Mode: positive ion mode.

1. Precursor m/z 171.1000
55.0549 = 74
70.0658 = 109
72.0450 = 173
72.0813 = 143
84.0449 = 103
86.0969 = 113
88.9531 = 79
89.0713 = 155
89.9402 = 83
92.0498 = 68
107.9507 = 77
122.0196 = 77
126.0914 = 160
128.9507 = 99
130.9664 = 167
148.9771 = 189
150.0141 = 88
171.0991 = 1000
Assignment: Not annotated. It comes off at 132 s.

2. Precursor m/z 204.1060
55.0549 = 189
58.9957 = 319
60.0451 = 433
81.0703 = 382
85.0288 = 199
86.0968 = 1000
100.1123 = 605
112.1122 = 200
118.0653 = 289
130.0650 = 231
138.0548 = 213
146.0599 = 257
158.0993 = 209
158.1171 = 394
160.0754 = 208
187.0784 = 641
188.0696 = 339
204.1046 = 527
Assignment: Ion C9H18NO2S+, likely [M+H]+ of C9H17NO2S; structure open. A better scan would help confirm this. Estimated probability 0.87. It comes off at 143 s.
Possible structures for C9H17NO2S [M+H]+ (probability): 2-pentyl-1,3-thiazolidine-4-carboxylic acid, CCCCCC1NC(C(=O)O)CS1, p=30% | 2-pentan-2-yl-1,3-thiazolidine-4-carboxylic acid, CCCC(C)C1NC(C(=O)O)CS1, p=5% | something else, p=65%
Fragment ions: 55.0549 = C4H7+ | 58.9957 = C2H3S+ | 60.0451 = C2H6NO+ | 81.0703 = C6H9+ | 85.0288 = C4H5O2+ | 86.0968 = C5H12N+ | 100.1123 = C6H14N+ | 112.1122 = C7H14N+ (loss of C2H4O2S) | 118.0653 = C8H8N+ (loss of CH10O2S) | 158.0993 = C8H16NS+ (loss of CH2O2) | 158.1171 = C8H16NO2+ (loss of CH2S) | 187.0784 = C9H15O2S+ (loss of NH3) | 204.1046 = precursor

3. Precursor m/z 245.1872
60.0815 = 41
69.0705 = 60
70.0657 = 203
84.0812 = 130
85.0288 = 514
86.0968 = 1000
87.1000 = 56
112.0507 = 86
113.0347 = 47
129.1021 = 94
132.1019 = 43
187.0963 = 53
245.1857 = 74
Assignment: Low-mass fragments fit 86.0968 C5H12N+, 85.0288 C4H5O2+, 84.0812 C5H10N+, 70.0657 C4H8N+, 69.0705 C5H9+. Commonly read as 86.0968 (leucine or isoleucine immonium), 85.0288 (the acylcarnitine marker), 70.0657 (proline immonium), though other structures fit. It comes off at 137 s.

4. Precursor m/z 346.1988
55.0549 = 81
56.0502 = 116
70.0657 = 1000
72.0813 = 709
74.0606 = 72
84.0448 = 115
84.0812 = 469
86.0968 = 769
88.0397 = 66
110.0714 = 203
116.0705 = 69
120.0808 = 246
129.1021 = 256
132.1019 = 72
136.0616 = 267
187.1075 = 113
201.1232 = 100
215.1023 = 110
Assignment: Best ion formula, uncertain: C15H28N3O6+. Estimated probability 0.69. It comes off at 135 s.
Fragment ions: 55.0549 = C4H7+ | 56.0502 = C3H6N+ | 70.0657 = C4H8N+ | 72.0813 = C4H10N+ | 74.0606 = C3H8NO+ | 84.0448 = C4H6NO+ | 84.0812 = C5H10N+ | 86.0968 = C5H12N+ | 88.0397 = C3H6NO2+ | 110.0714 = C5H8N3+ | 116.0705 = C5H10NO2+ | 120.0808 = C8H10N+ | 129.1021 = C6H13N2O+ | 132.1019 = C6H14NO2+ | 136.0616 = C4H10NO4+ | 187.1075 = C8H15N2O3+ | 201.1232 = C9H17N2O3+ | 215.1023 = C9H15N2O4+

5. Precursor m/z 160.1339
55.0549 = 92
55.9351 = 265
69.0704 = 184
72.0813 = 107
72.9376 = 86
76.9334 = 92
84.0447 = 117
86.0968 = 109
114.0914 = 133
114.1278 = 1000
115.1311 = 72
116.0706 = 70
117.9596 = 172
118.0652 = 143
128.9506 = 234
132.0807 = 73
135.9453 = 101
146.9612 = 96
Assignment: Best ion formula, uncertain: C8H18NO2+. Likely class: Carboxylic acids and derivatives. Estimated probability 0.84. It comes off at 135 s.
Fragment ions: 55.0549 = C4H7+ | 69.0704 = C5H9+ (loss of C3H9NO2) | 72.0813 = C4H10N+ (loss of C4H8O2) | 84.0447 = C4H6NO+ (loss of C4H12O) | 86.0968 = C5H12N+ (loss of C3H6O2) | 114.0914 = C6H12NO+ (loss of C2H6O) | 114.1278 = C7H16N+ (loss of CH2O2) | 116.0706 = C5H10NO2+ (loss of C3H8)

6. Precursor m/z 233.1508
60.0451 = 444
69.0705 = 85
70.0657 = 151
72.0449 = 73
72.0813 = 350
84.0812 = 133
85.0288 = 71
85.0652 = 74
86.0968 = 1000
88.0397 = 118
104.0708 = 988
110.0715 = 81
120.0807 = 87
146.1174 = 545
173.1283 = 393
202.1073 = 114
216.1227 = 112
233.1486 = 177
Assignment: Low-mass fragments fit 110.0715 C5H8N3+, 104.0708 C4H10NO2+, 88.0397 C3H6NO2+, 86.0968 C5H12N+, 85.0652 C5H9O+, 85.0288 C4H5O2+, 84.0812 C5H10N+, 72.0813 C4H10N+, 72.0449 C3H6NO+, 70.0657 C4H8N+, 69.0705 C5H9+, 60.0451 C2H6NO+. Commonly read as 86.0968 (leucine or isoleucine immonium), 70.0657 (proline immonium), though other structures fit. It comes off at 131 s.

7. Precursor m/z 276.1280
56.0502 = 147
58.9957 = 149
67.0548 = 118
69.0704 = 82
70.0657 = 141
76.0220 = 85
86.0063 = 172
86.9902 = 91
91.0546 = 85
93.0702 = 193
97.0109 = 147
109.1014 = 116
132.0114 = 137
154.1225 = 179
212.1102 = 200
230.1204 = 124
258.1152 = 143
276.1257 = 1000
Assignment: Tentatively 2-(7-carboxyheptyl)-1,3-thiazolidine-4-carboxylic acid, O=C(O)CCCCCCCC1NC(C(=O)O)CS1 (C12H21NO4S, [M+H]+). Estimated probability 0.69. It comes off at 139 s.
Possible structures for C12H21NO4S [M+H]+ (probability): 2-(7-carboxyheptyl)-1,3-thiazolidine-4-carboxylic acid, O=C(O)CCCCCCCC1NC(C(=O)O)CS1, p=69% | something else, p=31%
Fragment ions: 56.0502 = C3H6N+ | 58.9957 = C2H3S+ | 67.0548 = C5H7+ | 69.0704 = C5H9+ | 70.0657 = C4H8N+ | 76.0220 = C2H6NS+ | 86.0063 = C3H4NS+ | 86.9902 = C3H3OS+ | 91.0546 = C7H7+ | 93.0702 = C7H9+ | 97.0109 = C5H5S+ | 109.1014 = C8H13+ | 132.0114 = C4H6NO2S+ | 154.1225 = C9H16NO+ | 212.1102 = C11H18NOS+ (loss of CH2O2 + H2O) | 230.1204 = C11H20NO2S+ (loss of CH2O2) | 258.1152 = C12H20NO3S+ (loss of H2O) | 276.1257 = precursor

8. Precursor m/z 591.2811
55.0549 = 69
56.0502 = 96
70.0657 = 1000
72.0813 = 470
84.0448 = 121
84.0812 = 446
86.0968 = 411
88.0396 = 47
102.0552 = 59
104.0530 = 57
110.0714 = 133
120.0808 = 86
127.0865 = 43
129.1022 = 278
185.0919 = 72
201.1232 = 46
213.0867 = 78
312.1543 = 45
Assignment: Low-mass fragments fit 120.0808 C8H10N+, 110.0714 C5H8N3+, 102.0552 C4H8NO2+, 86.0968 C5H12N+, 84.0812 C5H10N+, 84.0448 C4H6NO+, 72.0813 C4H10N+, 70.0657 C4H8N+, 56.0502 C3H6N+, 55.0549 C4H7+. Commonly read as 86.0968 (leucine or isoleucine immonium), 84.0812 (lysine or pipecolate immonium), 70.0657 (proline immonium), though other structures fit. It comes off at 139 s.

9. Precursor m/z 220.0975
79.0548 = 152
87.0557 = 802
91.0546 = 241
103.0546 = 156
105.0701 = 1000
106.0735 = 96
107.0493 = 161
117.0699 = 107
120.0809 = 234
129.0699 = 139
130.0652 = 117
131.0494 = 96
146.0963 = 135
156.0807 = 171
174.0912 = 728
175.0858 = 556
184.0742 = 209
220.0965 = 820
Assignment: Best ion formula, uncertain: C12H14NO3+. Estimated probability 0.83. It comes off at 143 s.
Fragment ions: 79.0548 = C6H7+ | 91.0546 = C7H7+ | 103.0546 = C8H7+ | 105.0701 = C8H9+ | 107.0493 = C7H7O+ | 117.0699 = C9H9+ | 120.0809 = C8H10N+ | 129.0699 = C10H9+ (loss of C2H5NO3) | 130.0652 = C9H8N+ (loss of C3H6O3) | 131.0494 = C9H7O+ (loss of C3H7NO2) | 146.0963 = C10H12N+ (loss of C2H2O3) | 156.0807 = C11H10N+ (loss of CH2O2 + H2O) | 174.0912 = C11H12NO+ (loss of CH2O2) | 220.0965 = precursor

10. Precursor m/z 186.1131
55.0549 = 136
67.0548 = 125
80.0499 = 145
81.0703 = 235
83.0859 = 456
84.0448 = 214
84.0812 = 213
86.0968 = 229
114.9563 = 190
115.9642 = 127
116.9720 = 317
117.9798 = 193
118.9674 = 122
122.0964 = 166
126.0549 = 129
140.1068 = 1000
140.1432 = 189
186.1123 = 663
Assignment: Ion C9H16NO3+, likely [M+H]+ of C9H15NO3; structure open. Estimated probability 0.74. It comes off at 142 s.
Fragment ions: 55.0549 = C4H7+ | 67.0548 = C5H7+ | 80.0499 = C5H6N+ | 81.0703 = C6H9+ | 83.0859 = C6H11+ | 84.0448 = C4H6NO+ | 84.0812 = C5H10N+ | 86.0968 = C5H12N+ | 122.0964 = C8H12N+ (loss of CH2O2 + H2O) | 126.0549 = C6H8NO2+ (loss of C3H8O) | 140.1068 = C8H14NO+ (loss of CH2O2) | 186.1123 = precursor

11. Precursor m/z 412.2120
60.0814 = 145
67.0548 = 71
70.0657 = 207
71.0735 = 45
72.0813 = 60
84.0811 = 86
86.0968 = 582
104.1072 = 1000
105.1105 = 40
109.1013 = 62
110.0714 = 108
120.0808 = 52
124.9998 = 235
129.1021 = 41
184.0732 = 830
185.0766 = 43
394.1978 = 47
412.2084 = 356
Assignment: A weak lead: LPC 9:1;O, C17H34NO8P, [M+H]+. Estimated probability 0.75. It comes off at 139 s.
Fragment ions: 60.0814 = C3H10N+ | 67.0548 = C5H7+ | 70.0657 = C4H8N+ | 72.0813 = C4H10N+ | 84.0811 = C5H10N+ | 86.0968 = C5H12N+ | 104.1072 = C5H14NO+ | 109.1013 = C8H13+ | 120.0808 = C8H10N+ | 124.9998 = C2H6O4P+ | 184.0732 = C5H15NO4P+ | 394.1978 = C17H33NO7P+ (loss of H2O) | 412.2084 = precursor

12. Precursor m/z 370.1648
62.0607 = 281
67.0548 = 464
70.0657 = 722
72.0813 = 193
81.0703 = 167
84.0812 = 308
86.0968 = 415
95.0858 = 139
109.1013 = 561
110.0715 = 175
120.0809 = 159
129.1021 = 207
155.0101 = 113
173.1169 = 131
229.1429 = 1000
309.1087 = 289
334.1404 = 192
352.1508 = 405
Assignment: A weak lead: LPE 9:1;O, C14H28NO8P, [M+H]+. Estimated probability 0.91. It comes off at 139 s.
Fragment ions: 62.0607 = C2H8NO+ | 67.0548 = C5H7+ | 70.0657 = C4H8N+ | 72.0813 = C4H10N+ | 81.0703 = C6H9+ | 84.0812 = C5H10N+ | 86.0968 = C5H12N+ | 95.0858 = C7H11+ | 109.1013 = C8H13+ | 120.0809 = C8H10N+ | 155.0101 = C3H8O5P+ | 173.1169 = C9H17O3+ | 229.1429 = C12H21O4+ | 334.1404 = C14H25NO6P+ (loss of 2 H2O)

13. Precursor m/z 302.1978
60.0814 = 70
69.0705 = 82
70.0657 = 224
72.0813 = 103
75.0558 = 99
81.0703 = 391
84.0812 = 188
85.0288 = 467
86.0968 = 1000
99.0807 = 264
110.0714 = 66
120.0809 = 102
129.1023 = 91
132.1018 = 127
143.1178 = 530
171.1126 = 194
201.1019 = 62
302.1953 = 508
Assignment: Low-mass fragments fit 110.0714 C5H8N3+, 99.0807 C6H11O+, 86.0968 C5H12N+, 85.0288 C4H5O2+, 84.0812 C5H10N+, 81.0703 C6H9+, 75.0558 C2H7N2O+, 72.0813 C4H10N+, 70.0657 C4H8N+, 69.0705 C5H9+, 60.0814 C3H10N+. Commonly read as 86.0968 (leucine or isoleucine immonium), 85.0288 (the acylcarnitine marker), 84.0812 (lysine or pipecolate immonium), though other structures fit. It comes off at 138 s.

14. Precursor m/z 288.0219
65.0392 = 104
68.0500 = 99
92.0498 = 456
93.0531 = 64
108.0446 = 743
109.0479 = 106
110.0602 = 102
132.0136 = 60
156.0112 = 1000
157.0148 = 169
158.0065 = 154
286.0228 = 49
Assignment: Tentatively Cc1onc(NS(=O)(=O)c2ccc(N)cc2)c1Cl (C10H10ClN3O3S, [M+H]+). A better scan would help confirm this. Estimated probability 0.53. It comes off at 144 s.
Possible structures for C10H10ClN3O3S [M+H]+ (probability): Cc1onc(NS(=O)(=O)c2ccc(N)cc2)c1Cl, p=53% | something else, p=47%
Fragment ions: 65.0392 = C5H5+ | 68.0500 = C4H6N+ | 92.0498 = C6H6N+ | 108.0446 = C6H6NO+ | 110.0602 = C6H8NO+ | 156.0112 = C6H6NO2S+

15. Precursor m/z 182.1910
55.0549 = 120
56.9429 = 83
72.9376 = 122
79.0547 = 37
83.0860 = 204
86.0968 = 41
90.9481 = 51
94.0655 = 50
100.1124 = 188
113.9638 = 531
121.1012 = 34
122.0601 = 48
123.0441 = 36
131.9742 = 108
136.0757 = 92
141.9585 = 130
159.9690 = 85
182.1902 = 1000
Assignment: Ion formula C12H24N+; adduct and structure open. It comes off at 143 s.

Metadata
Organism or sample type: Mus musculus
Acquired on: Q Exactive Plus
Strain: C3H/HeJ
Treatment: infected, vehicle (water)
Method: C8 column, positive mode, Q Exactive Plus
Time: 17 days after infection
Material: oesophagus
Health: acute Chagas disease
Study: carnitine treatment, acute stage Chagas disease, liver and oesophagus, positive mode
